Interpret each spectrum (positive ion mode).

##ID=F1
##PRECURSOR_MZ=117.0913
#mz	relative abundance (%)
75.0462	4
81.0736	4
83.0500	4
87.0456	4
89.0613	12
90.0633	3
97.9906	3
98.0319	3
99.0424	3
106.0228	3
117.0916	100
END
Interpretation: Best ion formula, uncertain: C6H13O2+. This spectrum alone may not be enough to confirm it. Retention 3.6 min.

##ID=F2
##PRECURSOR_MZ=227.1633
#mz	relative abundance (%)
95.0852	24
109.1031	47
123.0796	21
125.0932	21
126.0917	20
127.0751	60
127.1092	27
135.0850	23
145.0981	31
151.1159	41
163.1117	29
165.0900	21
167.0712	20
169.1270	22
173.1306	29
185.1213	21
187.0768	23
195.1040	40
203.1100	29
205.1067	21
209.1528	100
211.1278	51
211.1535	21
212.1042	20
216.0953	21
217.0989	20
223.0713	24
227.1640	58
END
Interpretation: Best ion formula, uncertain: C13H23O3+. Much of the strong signal is not assigned to this ion. Retention 3.7 min.

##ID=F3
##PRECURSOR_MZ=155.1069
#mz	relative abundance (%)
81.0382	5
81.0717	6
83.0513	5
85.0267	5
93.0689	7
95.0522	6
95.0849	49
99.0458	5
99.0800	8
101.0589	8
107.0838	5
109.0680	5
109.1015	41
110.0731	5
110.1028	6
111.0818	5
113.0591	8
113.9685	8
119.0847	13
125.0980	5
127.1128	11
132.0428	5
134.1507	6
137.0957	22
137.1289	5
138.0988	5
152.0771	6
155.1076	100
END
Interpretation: C9H15O2+; most likely C9H14O2 as [M+H]+. No structure assigned. Estimated probability 0.88. Retention 3.7 min.
Candidates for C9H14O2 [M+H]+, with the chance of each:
  5-pent-1-enyloxolan-2-one, CCCC=CC1CCC(=O)O1 (0.07)
  5-(3-methylbut-1-enyl)oxolan-2-one, CC(C)C=CC1CCC(=O)O1 (0.04)
  none of these (0.89)
Peaks:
  m/z 93.0689 C7H9+
  m/z 95.0849 C7H11+
  m/z 99.0800 C6H11O+
  m/z 101.0589 C5H9O2+
  m/z 109.1015 C8H13+
  m/z 113.0591 C6H9O2+
  m/z 119.0847 C9H11+
  m/z 127.1128 C8H15O+
  m/z 137.0957 C9H13O+
  m/z 155.1076 precursor

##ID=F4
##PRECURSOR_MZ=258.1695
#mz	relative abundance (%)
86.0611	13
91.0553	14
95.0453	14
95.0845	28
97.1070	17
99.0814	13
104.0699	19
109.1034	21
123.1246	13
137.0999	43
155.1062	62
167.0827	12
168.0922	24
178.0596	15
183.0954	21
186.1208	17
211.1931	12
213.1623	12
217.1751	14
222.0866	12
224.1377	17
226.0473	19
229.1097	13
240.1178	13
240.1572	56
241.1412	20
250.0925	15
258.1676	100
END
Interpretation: Fragments with one fitting formula: 104.0699 C4H10NO2+, 99.0814 C6H11O+, 86.0611 C4H8NO+. No formula scored well. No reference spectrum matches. Retention 3.7 min.

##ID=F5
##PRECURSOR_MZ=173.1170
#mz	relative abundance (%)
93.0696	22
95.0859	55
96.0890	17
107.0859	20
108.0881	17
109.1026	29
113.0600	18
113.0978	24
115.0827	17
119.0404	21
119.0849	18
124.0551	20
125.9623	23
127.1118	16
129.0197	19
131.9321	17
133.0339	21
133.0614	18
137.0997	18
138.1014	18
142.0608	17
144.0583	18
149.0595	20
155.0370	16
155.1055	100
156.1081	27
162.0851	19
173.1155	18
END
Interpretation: C9H17O3+; most likely C9H16O3 as [M+H]+. No structure assigned. Much of the strong signal is not assigned to this ion. Retention 3.7 min.

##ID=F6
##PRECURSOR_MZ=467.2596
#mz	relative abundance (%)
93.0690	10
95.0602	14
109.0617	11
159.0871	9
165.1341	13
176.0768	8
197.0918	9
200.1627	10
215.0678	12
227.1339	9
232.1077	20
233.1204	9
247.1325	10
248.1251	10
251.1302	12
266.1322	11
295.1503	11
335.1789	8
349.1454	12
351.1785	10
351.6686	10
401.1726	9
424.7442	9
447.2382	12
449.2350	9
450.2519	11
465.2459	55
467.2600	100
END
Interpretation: Fragments with one fitting formula: 95.0602 C5H7N2+. Candidate ion formulas, none certain: C21H35N6O6+, score 0.35. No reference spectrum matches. Retention 3.7 min.

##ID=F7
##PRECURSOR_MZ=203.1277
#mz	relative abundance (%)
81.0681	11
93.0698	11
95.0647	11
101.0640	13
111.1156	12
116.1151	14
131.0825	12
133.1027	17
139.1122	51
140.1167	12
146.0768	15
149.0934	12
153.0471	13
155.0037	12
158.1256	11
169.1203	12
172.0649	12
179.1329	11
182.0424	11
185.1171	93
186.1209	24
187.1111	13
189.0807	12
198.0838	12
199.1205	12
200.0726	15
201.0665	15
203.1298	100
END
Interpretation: Mass differences fit H2O to 185.1171, CH2O2 + H2O to 139.1122. Fragments with one fitting formula: 139.1122 C9H15O+. No formula scored well. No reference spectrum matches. Retention 3.7 min.

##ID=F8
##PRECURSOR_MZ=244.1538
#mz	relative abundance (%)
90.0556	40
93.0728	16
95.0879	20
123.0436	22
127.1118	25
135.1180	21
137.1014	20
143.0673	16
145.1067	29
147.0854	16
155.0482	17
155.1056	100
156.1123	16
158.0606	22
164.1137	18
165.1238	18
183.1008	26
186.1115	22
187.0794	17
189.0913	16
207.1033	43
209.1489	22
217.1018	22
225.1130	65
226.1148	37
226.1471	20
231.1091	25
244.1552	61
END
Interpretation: Best ion formula, uncertain: C12H22NO4+. Much of the strong signal is not assigned to this ion. Retention 3.7 min.

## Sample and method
Organism or sample type: Homo sapiens
MS platform: maXis
Study design: MS/MS data were collected from the skin of people living in towns and from surfaces in their homes (walls and floors of living room, bedroom, kitchen and bathroom). The study looks at how urbanization and house features shape the chemistry of skin and the built environment.
Material: skin of right hand
Data set: Amazon urbanization skin and environmental samples
MassIVE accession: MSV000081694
